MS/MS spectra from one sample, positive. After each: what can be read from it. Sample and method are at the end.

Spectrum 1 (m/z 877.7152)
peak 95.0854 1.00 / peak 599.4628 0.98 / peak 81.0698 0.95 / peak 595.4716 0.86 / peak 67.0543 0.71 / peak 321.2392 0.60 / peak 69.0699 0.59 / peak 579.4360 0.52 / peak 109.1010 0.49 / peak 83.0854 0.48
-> Fragments with one fitting formula: 109.1010 C8H13+, 95.0854 C7H11+, 83.0854 C6H11+, 81.0698 C6H9+, 69.0699 C5H9+, 67.0543 C5H7+. Retention time: 640 s.

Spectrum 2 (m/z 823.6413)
peak 543.4040 1.00 (C34H55O5+) / peak 81.0698 0.44 (C6H9+) / peak 95.0854 0.41 (C7H11+) / peak 93.0698 0.38 (C7H9+) / peak 67.0543 0.36 (C5H7+) / peak 79.0542 0.28 (C6H7+) / peak 147.1166 0.25 (C11H15+) / peak 544.4061 0.21 / peak 109.1011 0.21 (C8H13+) / peak 599.5020 0.21 (C39H67O4+)
-> Best ion formula, uncertain: C52H87O7+. Another ion of the same compound would help confirm this. (p = 0.68). Retention time: 641 s.

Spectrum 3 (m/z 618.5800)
peak 308.2943 1.00 (C20H38NO+) / peak 62.0602 0.31 (C2H8NO+) / peak 326.3047 0.28 (C20H40NO2+) / peak 309.3009 0.10 / peak 336.3260 0.09 (C22H42NO+) / peak 327.3086 0.02 / peak 81.0698 0.02 / peak 95.0856 0.02 / peak 69.0697 0.01 / peak 354.3364 0.01
-> A weak lead: Cer 38:0;O2, C38H77NO3, [M+Na]+. Another ion of the same compound would help confirm this. (p = 0.60). Retention time: 675 s.

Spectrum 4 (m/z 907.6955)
peak 907.6974 1.00 (precursor) / peak 333.2029 0.42 (C18H30NaO4+) / peak 651.4579 0.17 (C39H64NaO6+) / peak 627.4573 0.11 (C37H64NaO6+) / peak 81.0698 0.06 (C6H9+) / peak 95.0854 0.06 (C7H11+) / peak 286.9895 0.05 / peak 652.4578 0.04 / peak 67.0542 0.04 (C5H7+) / peak 334.2059 0.03
-> Best ion formula, uncertain: C55H96NaO8+. Retention time: 723 s.

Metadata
Mass spectrometer: Q Exactive
Preparation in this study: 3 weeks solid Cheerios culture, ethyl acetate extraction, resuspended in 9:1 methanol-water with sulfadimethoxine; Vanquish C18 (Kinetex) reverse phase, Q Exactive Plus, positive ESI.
Extract: ethyl acetate
Run type: medium control
Material: fungal culture extract
Time: 3 weeks
Method: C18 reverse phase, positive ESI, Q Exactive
Data set: Chemical and Genetic Fungal Diversity
